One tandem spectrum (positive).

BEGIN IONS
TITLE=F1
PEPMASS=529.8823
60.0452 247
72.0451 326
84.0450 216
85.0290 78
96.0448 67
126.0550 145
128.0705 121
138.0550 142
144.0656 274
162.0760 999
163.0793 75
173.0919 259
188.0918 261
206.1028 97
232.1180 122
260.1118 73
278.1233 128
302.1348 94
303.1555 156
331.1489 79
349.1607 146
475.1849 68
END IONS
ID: Low-mass fragments fit 173.0919 C7H13N2O3+, 144.0656 C6H10NO3+, 126.0550 C6H8NO2+, 96.0448 C5H6NO+, 85.0290 C4H5O2+, 84.0450 C4H6NO+, 72.0451 C3H6NO+, 60.0452 C2H6NO+. It comes off at 13.7 min.

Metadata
Sample origin: Clostridium difficile
Acquired on: UHPLC dionex 3000- qExactive Focus
Study design: Peptidoglycan muropeptide composition of Clostridium difficile 630Δerm and N-deacetylase mutants (pgdA, pgdB, csfV/pdaV, double and triple) was compared. The aim was to identify which enzymes N-deacetylate peptidoglycan, including complemented strains.
Sample metadata: strain: 630Δerm; material: peptidoglycan muropeptides from vegetative cells; medium: sporulation medium; time: 6 h exponential growth
Project: 2020 LCMS CdifficilePGs deacetylation
